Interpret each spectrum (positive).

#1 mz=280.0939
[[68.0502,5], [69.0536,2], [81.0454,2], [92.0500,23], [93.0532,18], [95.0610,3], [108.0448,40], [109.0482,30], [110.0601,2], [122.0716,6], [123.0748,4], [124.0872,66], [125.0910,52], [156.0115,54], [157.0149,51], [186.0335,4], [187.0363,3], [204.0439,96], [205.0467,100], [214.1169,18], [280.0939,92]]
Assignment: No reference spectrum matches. No formula scored well. By mass alone: 124.0872 C6H10N3+, 108.0448 C6H6NO+, 92.0500 C6H6N+. tR 1.5 min.

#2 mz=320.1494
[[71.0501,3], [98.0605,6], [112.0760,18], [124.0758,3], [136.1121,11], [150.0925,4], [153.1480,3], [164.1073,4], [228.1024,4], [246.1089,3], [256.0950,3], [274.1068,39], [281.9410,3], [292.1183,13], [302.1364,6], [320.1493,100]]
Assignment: Ion C17H22NO5+, likely [M+H]+ of C17H21NO5; structure open. tR 1.6 min.

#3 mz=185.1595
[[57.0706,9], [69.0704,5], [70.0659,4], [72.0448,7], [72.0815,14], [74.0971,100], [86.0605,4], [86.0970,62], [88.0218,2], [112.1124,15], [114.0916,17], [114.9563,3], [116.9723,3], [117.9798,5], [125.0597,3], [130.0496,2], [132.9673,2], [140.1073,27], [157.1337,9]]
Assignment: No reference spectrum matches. No formula scored well. tR 1.6 min.

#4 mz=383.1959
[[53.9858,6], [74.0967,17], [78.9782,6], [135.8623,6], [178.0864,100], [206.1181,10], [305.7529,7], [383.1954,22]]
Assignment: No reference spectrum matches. Formula candidates: C22H27N2O4+ (score 0.14, explains 63%). By mass alone: 74.0967 C4H12N+. tR 1.6 min.

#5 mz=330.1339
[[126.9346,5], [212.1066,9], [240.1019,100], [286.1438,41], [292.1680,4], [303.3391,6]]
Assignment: Ion C18H20NO5+, likely [M+H]+ of C18H19NO5; structure open. tR 1.6 min.

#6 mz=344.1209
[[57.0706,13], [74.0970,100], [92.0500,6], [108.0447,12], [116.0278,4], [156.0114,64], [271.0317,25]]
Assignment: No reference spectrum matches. No formula scored well. By mass alone: 108.0447 C6H6NO+, 92.0500 C6H6N+, 74.0970 C4H12N+. tR 1.7 min.

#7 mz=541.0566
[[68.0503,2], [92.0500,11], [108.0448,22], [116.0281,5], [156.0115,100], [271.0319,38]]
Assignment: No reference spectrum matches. No formula scored well. By mass alone: 108.0448 C6H6NO+, 92.0500 C6H6N+. tR 1.7 min.

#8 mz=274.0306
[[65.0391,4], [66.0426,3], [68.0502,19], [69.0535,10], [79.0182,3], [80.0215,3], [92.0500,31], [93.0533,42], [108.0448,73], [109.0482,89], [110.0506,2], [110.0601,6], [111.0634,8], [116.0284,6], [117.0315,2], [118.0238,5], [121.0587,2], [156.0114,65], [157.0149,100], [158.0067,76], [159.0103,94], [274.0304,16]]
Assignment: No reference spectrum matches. No formula scored well. By mass alone: 92.0500 C6H6N+. tR 1.7 min.

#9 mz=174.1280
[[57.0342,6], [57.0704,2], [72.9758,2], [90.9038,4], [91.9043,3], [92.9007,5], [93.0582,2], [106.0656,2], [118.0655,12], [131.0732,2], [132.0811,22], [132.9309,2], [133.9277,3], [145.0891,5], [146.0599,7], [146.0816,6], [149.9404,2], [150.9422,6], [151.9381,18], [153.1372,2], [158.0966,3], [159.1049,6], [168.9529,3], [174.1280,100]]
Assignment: The ion is C12H16N+. A better scan would help confirm this. tR 1.8 min.

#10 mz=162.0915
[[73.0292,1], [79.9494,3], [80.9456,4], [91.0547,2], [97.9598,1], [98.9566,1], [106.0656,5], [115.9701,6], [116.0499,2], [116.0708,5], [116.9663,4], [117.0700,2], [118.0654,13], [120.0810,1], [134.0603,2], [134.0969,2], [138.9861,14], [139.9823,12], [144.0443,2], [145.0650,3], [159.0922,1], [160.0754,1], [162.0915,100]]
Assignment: Best ion formula, uncertain: C10H12NO+. tR 1.8 min.

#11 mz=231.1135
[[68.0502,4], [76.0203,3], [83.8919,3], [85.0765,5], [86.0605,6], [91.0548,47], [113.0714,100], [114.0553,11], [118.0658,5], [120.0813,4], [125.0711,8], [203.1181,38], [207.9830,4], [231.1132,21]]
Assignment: Best ion formula, uncertain: C13H15N2O2+. tR 1.9 min.

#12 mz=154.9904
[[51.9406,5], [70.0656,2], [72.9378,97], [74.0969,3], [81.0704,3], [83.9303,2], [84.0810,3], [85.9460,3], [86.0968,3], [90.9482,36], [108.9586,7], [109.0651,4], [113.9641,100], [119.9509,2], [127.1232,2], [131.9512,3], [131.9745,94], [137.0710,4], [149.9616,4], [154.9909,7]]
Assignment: Likely inorganic or metal-containing ion. tR 1.9 min.

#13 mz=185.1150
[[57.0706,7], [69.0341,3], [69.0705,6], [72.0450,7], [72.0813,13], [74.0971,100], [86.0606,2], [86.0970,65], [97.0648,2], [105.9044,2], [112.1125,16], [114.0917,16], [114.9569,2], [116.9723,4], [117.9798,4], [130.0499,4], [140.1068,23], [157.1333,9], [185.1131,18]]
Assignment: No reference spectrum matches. No formula scored well. By mass alone: 114.0917 C6H12NO+, 112.1125 C7H14N+. tR 1.9 min.

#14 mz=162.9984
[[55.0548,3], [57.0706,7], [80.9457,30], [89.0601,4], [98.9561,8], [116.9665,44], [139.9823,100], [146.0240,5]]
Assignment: Likely inorganic or metal-containing ion. tR 2.0 min.

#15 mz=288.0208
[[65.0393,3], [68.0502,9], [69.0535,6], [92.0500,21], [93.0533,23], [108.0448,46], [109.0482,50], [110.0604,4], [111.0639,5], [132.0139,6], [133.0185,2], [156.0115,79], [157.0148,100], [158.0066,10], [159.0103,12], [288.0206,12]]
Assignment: The ion is C10H11ClN3O3S+. tR 2.0 min.

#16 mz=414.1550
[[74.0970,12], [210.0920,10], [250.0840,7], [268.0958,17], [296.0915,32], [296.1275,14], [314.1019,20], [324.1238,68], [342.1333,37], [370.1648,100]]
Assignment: Best ion formula, uncertain: C22H24NO7+. tR 2.2 min.

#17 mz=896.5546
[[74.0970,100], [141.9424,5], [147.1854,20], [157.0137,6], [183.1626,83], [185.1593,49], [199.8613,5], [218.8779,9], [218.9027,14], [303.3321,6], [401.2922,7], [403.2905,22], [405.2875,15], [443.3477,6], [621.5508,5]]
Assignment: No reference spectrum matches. No formula scored well. By mass alone: 157.0137 C6H5O5+, 74.0970 C4H12N+. tR 2.2 min.

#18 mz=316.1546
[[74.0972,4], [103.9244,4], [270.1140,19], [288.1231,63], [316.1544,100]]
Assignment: Ion C18H22NO4+, likely [M+H]+ of C18H21NO4; structure open. tR 2.2 min.
Possible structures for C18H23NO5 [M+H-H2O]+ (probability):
  CCOC(=O)C1=C(C)NC(C)=C(C(=O)OCC)C1c1ccc(C)o1, p=0.11
  other, p=0.89

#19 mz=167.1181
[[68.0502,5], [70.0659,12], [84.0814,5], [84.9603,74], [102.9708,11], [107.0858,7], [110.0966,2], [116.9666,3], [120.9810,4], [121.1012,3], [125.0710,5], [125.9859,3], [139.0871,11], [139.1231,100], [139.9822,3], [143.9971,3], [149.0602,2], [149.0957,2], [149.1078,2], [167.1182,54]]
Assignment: Best ion formula, uncertain: C9H15N2O+. tR 2.2 min.

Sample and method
Run type: pooled QC
Data set: ChemProp2-Xenobiotic Metabolism
MassIVE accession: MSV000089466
